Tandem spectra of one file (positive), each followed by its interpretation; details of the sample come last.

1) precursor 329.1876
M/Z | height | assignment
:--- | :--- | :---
329.1922 | 0.450 | 
311.2578 | 0.185 | 
311.1776 | 0.185 | C19H28KO+ (loss of H2O)
279.2323 | 0.533 | 
275.2009 | 0.401 | C18H27O2+ (loss of CH3K)
261.2214 | 0.120 | C18H29O+ (loss of CHKO)
189.1123 | 0.145 | 
183.1380 | 0.215 | C11H19O2+
173.1173 | 0.362 | 
159.1016 | 0.400 | 
151.1118 | 0.162 | C10H15O+
141.1275 | 1.000 | C9H17O+
123.1169 | 0.168 | C9H15+
121.1012 | 0.219 | 
109.1013 | 0.213 | C8H13+
107.0855 | 0.118 | C8H11+
98.9843 | 0.236 | C2H4KO2+
95.0856 | 0.323 | C7H11+
83.0856 | 0.134 | C6H11+
81.0700 | 0.250 | C6H9+
71.0856 | 0.308 | C5H11+
57.0702 | 0.219 | C4H9+
Identity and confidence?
Ion formula probably C19H30KO2+. Another ion of the same compound would help confirm this. Confidence 0.84. Eluted at 22.6 min.

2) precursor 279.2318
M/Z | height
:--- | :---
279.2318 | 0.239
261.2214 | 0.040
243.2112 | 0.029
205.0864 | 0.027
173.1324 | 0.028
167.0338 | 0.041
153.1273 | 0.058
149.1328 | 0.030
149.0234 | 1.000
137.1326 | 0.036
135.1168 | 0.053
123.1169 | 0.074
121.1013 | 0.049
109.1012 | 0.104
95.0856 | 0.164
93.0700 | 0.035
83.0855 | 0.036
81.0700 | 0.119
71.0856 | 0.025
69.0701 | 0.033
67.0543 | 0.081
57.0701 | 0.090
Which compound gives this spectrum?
The ion is C18H31O2+. Much of the strong signal is not assigned to this ion. Eluted at 22.6 min.

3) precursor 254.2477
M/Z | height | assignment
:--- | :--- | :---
254.2480 | 1.000 | precursor
237.2209 | 0.271 | C16H29O+ (loss of NH3)
236.2093 | 0.099 | 
219.2103 | 0.360 | C16H27+ (loss of H2O + NH3)
218.1992 | 0.094 | 
198.0812 | 0.181 | 
163.1483 | 0.095 | 
149.1324 | 0.116 | 
139.1118 | 0.093 | C9H15O+
137.1324 | 0.090 | C10H17+
135.1168 | 0.222 | C10H15+
125.0961 | 0.082 | C8H13O+
123.1169 | 0.083 | C9H15+
121.1012 | 0.091 | 
111.1169 | 0.081 | C8H15+
107.0856 | 0.082 | C8H11+
100.0758 | 0.113 | C5H10NO+
97.1012 | 0.251 | C7H13+
95.0856 | 0.136 | C7H11+
83.0856 | 0.218 | C6H11+
81.0700 | 0.131 | C6H9+
69.0701 | 0.217 | C5H9+
What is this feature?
Tentatively the lipid FA 16:1 amide (C16H31NO, [M+H]+). Confidence 0.52. Eluted at 22.9 min.

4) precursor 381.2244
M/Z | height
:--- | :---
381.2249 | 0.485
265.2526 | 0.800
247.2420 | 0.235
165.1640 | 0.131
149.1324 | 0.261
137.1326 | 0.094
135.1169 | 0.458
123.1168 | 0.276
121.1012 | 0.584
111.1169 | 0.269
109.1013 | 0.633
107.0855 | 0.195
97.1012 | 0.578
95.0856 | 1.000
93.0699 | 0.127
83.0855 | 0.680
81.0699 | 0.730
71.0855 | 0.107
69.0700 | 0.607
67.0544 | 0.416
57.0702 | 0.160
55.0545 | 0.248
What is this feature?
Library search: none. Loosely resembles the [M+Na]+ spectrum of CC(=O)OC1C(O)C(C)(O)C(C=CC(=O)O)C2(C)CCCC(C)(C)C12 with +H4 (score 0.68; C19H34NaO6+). Tentative formulas, best first: C19H34NaO6+ (100% of fragment height). Low-mass fragments fit 165.1640 C12H21+, 149.1324 C11H17+, 137.1326 C10H17+, 135.1169 C10H15+, 123.1168 C9H15+, 111.1169 C8H15+, 109.1013 C8H13+, 107.0855 C8H11+, 97.1012 C7H13+, 95.0856 C7H11+, 93.0699 C7H9+, 83.0855 C6H11+, 81.0699 C6H9+, 71.0855 C5H11+, 69.0700 C5H9+, 67.0544 C5H7+, 57.0702 C4H9+, 55.0545 C4H7+. Eluted at 22.9 min.

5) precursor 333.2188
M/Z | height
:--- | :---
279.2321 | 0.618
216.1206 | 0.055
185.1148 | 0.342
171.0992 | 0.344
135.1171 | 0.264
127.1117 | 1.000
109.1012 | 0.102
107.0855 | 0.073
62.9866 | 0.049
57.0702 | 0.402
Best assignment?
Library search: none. No formula scored well. Low-mass fragments fit 135.1171 C10H15+, 127.1117 C8H15O+, 109.1012 C8H13+, 107.0855 C8H11+, 57.0702 C4H9+. Eluted at 23.0 min.

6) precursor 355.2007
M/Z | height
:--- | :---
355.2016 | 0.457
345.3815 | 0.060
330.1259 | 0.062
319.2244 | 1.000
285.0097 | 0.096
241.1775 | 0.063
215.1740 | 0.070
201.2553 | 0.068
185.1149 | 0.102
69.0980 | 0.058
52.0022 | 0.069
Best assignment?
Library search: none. No formula scored well. Precursor loses HCl to 319.2244. Eluted at 23.0 min.

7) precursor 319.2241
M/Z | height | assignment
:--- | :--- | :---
319.2249 | 1.000 | precursor
307.0589 | 0.064 | 
217.8125 | 0.179 | 
185.1144 | 0.301 | C8H18NaO3+
181.1776 | 0.066 | 
171.0994 | 0.087 | C7H16NaO3+
157.0838 | 0.136 | C6H14NaO3+
129.0290 | 0.067 | 
66.0358 | 0.058 | 
54.9823 | 0.062 | 
Identity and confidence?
Ion formula probably C18H32NaO3+. Another ion of the same compound would help confirm this. Confidence 0.88. Eluted at 23.0 min.

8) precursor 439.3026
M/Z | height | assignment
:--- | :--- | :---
439.3035 | 1.000 | precursor
379.2809 | 0.035 | 
336.8763 | 0.034 | 
305.2081 | 0.125 | C17H30NaO3+
189.9526 | 0.033 | 
157.0837 | 0.063 | C6H14NaO3+
123.9230 | 0.040 | 
82.0244 | 0.033 | 
58.9896 | 0.029 | 
Identity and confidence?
Ion formula probably C23H44NaO6+. Eluted at 23.2 min.

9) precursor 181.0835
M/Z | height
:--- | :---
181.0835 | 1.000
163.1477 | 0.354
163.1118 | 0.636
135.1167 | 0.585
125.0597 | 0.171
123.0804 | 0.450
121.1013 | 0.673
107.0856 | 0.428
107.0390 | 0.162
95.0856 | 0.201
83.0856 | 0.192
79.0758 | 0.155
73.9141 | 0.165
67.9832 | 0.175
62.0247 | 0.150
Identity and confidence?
Ion formula probably C8H14NaO3+. This spectrum alone may not be enough to confirm it. Eluted at 23.3 min.

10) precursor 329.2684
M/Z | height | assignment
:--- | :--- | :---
311.2578 | 0.714 | C19H35O3+ (loss of H2O)
279.2319 | 0.415 | C18H31O2+ (loss of CH6O2)
237.2209 | 1.000 | C16H29O+ (loss of C3H8O3)
229.1043 | 0.363 | 
219.2104 | 0.667 | C16H27+
216.9334 | 0.416 | 
189.1125 | 0.206 | C9H17O4+
155.1425 | 0.182 | C10H19O+
149.1324 | 0.248 | C11H17+
137.1325 | 0.259 | C10H17+
135.1167 | 0.493 | C10H15+
123.1170 | 0.202 | C9H15+
121.1012 | 0.573 | 
109.1012 | 0.221 | C8H13+
107.0856 | 0.231 | C8H11+
98.9843 | 0.855 | 
97.1013 | 0.246 | C7H13+
95.0855 | 0.594 | C7H11+
93.0698 | 0.349 | C7H9+
83.0855 | 0.436 | C6H11+
81.0698 | 0.419 | C6H9+
69.0699 | 0.267 | C5H9+
What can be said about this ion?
Ion C19H37O4+, likely [M+H]+ of C19H36O4; structure open. Likely class: Glycerolipids. Confidence 0.96. Eluted at 23.5 min.

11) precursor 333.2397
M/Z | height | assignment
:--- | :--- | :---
333.2394 | 1.000 | precursor
217.1342 | 0.186 | 
217.1219 | 0.102 | 
185.1150 | 0.427 | C8H18NaO3+
171.0990 | 0.324 | C7H16NaO3+
150.9847 | 0.063 | 
96.0058 | 0.059 | 
95.0854 | 0.070 | C7H11+
86.8943 | 0.065 | 
61.9872 | 0.062 | 
54.0709 | 0.047 | 
52.9248 | 0.056 | 
Best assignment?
Ion formula probably C19H34NaO3+. Another ion of the same compound would help confirm this. Confidence 0.60. Eluted at 23.5 min.

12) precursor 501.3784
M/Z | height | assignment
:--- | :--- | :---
483.3672 | 0.514 | C28H51O6+ (loss of H2O)
478.1919 | 0.067 | 
443.9802 | 0.055 | 
407.1845 | 0.061 | 
313.2738 | 1.000 | C19H37O3+
245.1385 | 0.547 | C12H21O5+
227.1278 | 0.601 | C12H19O4+
218.0938 | 0.201 | C13H14O3+•
189.1124 | 0.444 | C9H17O4+
171.1020 | 0.060 | C9H15O3+
125.0961 | 0.326 | C8H13O+
109.1012 | 0.084 | C8H13+
107.9010 | 0.056 | 
97.1013 | 0.240 | C7H13+
95.0857 | 0.068 | C7H11+
90.9286 | 0.051 | 
83.0855 | 0.100 | C6H11+
76.9185 | 0.049 | 
71.0858 | 0.074 | C5H11+
Which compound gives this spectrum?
Ion formula probably C28H53O7+. Eluted at 23.6 min.

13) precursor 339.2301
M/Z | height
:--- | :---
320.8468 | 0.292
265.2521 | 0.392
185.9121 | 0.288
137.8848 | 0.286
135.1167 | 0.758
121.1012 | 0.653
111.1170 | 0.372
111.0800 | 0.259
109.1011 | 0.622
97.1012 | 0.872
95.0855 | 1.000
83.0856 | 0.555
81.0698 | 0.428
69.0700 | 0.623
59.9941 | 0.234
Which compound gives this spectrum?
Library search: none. No formula scored well. Low-mass fragments fit 135.1167 C10H15+, 111.1170 C8H15+, 109.1011 C8H13+, 97.1012 C7H13+, 95.0855 C7H11+, 83.0856 C6H11+, 81.0698 C6H9+, 69.0700 C5H9+. Eluted at 23.7 min.

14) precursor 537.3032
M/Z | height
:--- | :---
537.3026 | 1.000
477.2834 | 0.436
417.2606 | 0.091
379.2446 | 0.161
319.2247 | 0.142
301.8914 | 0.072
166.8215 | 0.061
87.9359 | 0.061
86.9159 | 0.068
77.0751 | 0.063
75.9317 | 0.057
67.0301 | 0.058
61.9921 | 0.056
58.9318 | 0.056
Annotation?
Ion formula probably C27H46NaO9+. This spectrum alone may not be enough to confirm it. Eluted at 23.8 min.

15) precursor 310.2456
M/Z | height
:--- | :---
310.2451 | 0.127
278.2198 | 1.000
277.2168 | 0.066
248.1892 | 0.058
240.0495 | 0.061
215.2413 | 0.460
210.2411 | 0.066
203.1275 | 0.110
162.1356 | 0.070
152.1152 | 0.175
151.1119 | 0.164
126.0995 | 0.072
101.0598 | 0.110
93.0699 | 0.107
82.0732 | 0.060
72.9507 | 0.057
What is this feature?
The ion is C19H33O3+. What was isolated is the M+1 isotope of that ion. Eluted at 24.1 min.

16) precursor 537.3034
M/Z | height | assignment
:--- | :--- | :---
537.3037 | 1.000 | precursor
477.2832 | 0.319 | C25H42NaO7+ (loss of C2H4O2)
379.2447 | 0.234 | C20H36NaO5+
332.8602 | 0.075 | 
320.2221 | 0.067 | 
319.2243 | 0.213 | C18H32NaO3+
247.8704 | 0.068 | 
245.1633 | 0.063 | 
229.1940 | 0.066 | 
213.1140 | 0.067 | 
152.1211 | 0.064 | 
144.9205 | 0.066 | 
114.9574 | 0.065 | 
98.8970 | 0.080 | 
Best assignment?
Ion C27H46NaO9+, likely [M+Na]+ of C27H46O9; structure open. Confidence 0.79. Eluted at 24.1 min.

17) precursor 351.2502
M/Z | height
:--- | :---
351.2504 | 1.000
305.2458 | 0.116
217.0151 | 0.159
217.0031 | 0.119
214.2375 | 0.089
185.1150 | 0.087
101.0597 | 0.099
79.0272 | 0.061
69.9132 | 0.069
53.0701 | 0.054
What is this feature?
The ion is C19H36NaO4+. Another ion of the same compound would help confirm this. Eluted at 24.1 min.

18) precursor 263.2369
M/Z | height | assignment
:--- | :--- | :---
263.2369 | 1.000 | precursor
245.2262 | 0.531 | C18H29+ (loss of H2O)
189.1643 | 0.108 | C14H21+ (loss of C4H10O)
175.1481 | 0.087 | C13H19+ (loss of C5H12O)
163.1483 | 0.096 | C12H19+
161.1322 | 0.114 | C12H17+
158.0429 | 0.058 | 
149.1331 | 0.080 | C11H17+
147.1171 | 0.123 | C11H15+
137.1324 | 0.080 | C10H17+
133.1013 | 0.123 | C10H13+
123.1169 | 0.079 | C9H15+
121.1010 | 0.112 | 
119.0855 | 0.101 | C9H11+
109.1011 | 0.170 | C8H13+
107.0853 | 0.077 | C8H11+
98.1089 | 0.055 | 
95.0855 | 0.225 | C7H11+
91.0543 | 0.070 | C7H7+
85.0647 | 0.059 | C5H9O+
81.0699 | 0.197 | C6H9+
67.0542 | 0.090 | C5H7+
What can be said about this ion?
Tentatively the lipid FA 18:2 (C18H32O2, [M+H-H2O]+). Confidence 0.66. Eluted at 24.3 min.

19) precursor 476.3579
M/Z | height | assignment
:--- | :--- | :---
471.6722 | 0.032 | 
441.3202 | 0.044 | C25H45O6+ (loss of H2O + NH3)
381.3000 | 0.989 | C23H41O4+ (loss of C2H9NO3)
315.9588 | 0.024 | 
289.0705 | 0.025 | 
265.2527 | 0.105 | C18H33O+
247.2420 | 0.038 | 
159.0653 | 1.000 | C7H11O4+
145.0468 | 0.024 | 
135.1168 | 0.049 | C10H15+
121.1015 | 0.026 | 
117.0546 | 0.041 | C5H9O3+
109.1013 | 0.042 | C8H13+
102.0679 | 0.025 | 
97.1013 | 0.043 | C7H13+
95.0856 | 0.052 | C7H11+
83.0856 | 0.043 | C6H11+
81.0698 | 0.030 | 
57.0338 | 0.036 | 
Annotation?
Ion formula probably C25H50NO7+. Eluted at 24.4 min.

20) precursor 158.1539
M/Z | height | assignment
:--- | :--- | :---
158.1540 | 1.000 | precursor
150.1798 | 0.018 | 
102.0914 | 0.157 | C5H12NO+ (loss of C4H8)
What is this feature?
Ion C9H20NO+, likely [M+H]+ of C9H19NO; structure open. This scan alone may not settle the call. Confidence 0.86. Eluted at 24.4 min.
Candidates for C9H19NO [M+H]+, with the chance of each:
  N-tert-butyl-2,2-dimethylpropanamide, CC(C)(C)NC(=O)C(C)(C)C (0.08)
  N,N-dibutylformamide, CCCCN(C=O)CCCC (0.03)
  3-(tert-butylamino)pentan-2-one, CCC(NC(C)(C)C)C(C)=O (0.03)
  something else (0.86)

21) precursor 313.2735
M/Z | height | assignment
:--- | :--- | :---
313.2738 | 1.000 | precursor
217.8244 | 0.129 | 
217.8124 | 0.193 | 
180.0425 | 0.075 | 
123.1169 | 0.111 | C9H15+
109.1016 | 0.072 | C8H13+
97.1012 | 0.077 | C7H13+
95.0856 | 0.144 | C7H11+
91.9410 | 0.078 | 
85.1013 | 0.113 | C6H13+
83.0856 | 0.103 | C6H11+
81.0700 | 0.152 | C6H9+
72.9881 | 0.070 | 
71.0857 | 0.168 | C5H11+
69.0701 | 0.134 | C5H9+
64.9097 | 0.054 | 
57.0702 | 0.146 | C4H9+
56.0085 | 0.057 | 
Identity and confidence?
The ion is C19H37O3+. Confidence 1.00. Eluted at 24.5 min.

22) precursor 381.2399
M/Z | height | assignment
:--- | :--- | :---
288.0730 | 0.350 | 
265.2530 | 0.921 | C18H33O+
152.8711 | 0.352 | 
121.1007 | 0.429 | 
118.8662 | 0.390 | 
109.1012 | 0.745 | C8H13+
107.0856 | 0.379 | C8H11+
97.1012 | 0.510 | C7H13+
95.0854 | 1.000 | C7H11+
83.0856 | 0.914 | C6H11+
81.0698 | 0.583 | C6H9+
69.0698 | 0.624 | C5H9+
67.0543 | 0.390 | C5H7+
What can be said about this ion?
Ion C20H38KO4+, likely [M+K]+ of C20H38O4; structure open. Another ion of the same compound would help confirm this. Confidence 0.75. Eluted at 24.5 min.

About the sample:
Source given for the study: environmental samples
Method: laboratory 24
Material: algae extract
Extract: PPL solid-phase extraction
Project: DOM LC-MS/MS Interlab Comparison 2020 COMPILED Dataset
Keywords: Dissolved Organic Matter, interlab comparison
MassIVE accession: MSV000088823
